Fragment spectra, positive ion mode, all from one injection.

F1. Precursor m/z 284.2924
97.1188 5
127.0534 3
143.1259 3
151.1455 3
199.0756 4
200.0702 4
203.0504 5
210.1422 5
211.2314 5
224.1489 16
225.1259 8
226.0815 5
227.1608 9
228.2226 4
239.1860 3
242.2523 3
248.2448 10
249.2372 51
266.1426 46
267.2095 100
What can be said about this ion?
Tentative composition C18H38NO+. This scan alone may not settle the call. Some main peaks are unassigned, so the spectrum may be mixed. tR 5162 s.

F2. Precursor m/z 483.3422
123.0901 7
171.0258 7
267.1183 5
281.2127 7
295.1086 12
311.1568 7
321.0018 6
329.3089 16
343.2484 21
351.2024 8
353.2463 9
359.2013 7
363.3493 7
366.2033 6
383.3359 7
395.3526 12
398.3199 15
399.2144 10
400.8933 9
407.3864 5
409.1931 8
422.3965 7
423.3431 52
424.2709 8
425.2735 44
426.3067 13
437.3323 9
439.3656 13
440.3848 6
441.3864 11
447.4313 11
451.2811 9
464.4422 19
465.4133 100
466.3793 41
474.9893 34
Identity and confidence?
Tentative composition C29H48NaO4+. Another ion of the same compound would help confirm this. tR 4584 s.

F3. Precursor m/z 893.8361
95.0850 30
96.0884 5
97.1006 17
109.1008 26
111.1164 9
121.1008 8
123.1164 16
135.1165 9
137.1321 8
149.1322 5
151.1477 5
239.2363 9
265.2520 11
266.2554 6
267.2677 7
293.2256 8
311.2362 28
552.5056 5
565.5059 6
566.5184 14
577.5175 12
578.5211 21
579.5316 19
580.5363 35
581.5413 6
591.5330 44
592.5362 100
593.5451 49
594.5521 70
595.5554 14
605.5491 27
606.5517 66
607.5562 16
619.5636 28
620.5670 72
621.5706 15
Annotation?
Small ions: 151.1477 C11H19+, 149.1322 C11H17+, 137.1321 C10H17+, 135.1165 C10H15+, 123.1164 C9H15+, 121.1008 C9H13+, 111.1164 C8H15+, 109.1008 C8H13+, 97.1006 C7H13+, 95.0850 C7H11+. tR 4334 s.

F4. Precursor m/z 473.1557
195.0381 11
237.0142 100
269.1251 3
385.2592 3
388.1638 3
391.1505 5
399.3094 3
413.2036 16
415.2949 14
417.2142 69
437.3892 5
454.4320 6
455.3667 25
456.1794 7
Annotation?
Tentative composition C23H26ClN4O5+. tR 4804 s.

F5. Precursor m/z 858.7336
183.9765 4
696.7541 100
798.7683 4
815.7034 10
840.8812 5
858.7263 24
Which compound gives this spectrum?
Tentative composition C50H100NO9+. This scan alone may not settle the call. tR 3916 s.

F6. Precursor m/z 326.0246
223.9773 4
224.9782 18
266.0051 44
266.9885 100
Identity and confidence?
Losses from the precursor: C2H4O2 to 266.0051. Formula candidates: C12H12N3O4S2+ (82% of fragment height). Top candidate: [M+H]+ of C12H11N3O4S2. Assuming C12H12N3O4S2+: assigned ions: 266.9885 C10H7N2O3S2+, 266.0051 C10H8N3O2S2+, 224.9782 C8H5N2O2S2+. tR 5337 s.

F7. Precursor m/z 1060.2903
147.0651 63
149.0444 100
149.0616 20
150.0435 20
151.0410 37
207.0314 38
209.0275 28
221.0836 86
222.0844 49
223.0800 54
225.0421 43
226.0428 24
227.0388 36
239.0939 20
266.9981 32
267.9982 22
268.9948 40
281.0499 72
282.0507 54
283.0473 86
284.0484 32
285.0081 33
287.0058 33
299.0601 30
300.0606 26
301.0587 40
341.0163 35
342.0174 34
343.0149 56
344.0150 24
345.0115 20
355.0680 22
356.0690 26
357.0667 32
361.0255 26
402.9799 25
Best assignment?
Small ions: 149.0444 C5H9O5+, 147.0651 C6H11O4+. tR 4095 s.

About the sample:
Species: Homo sapiens
Instrument: LTQ Orbitrap Velos
Preparation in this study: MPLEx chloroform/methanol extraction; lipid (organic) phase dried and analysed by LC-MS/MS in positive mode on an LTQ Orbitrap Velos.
Material: Calu-3 2B4 cells
Method: lipidomics, positive mode
Treatment: MERS-CoV delta4b mutant infection
Time: 7 hours
Study: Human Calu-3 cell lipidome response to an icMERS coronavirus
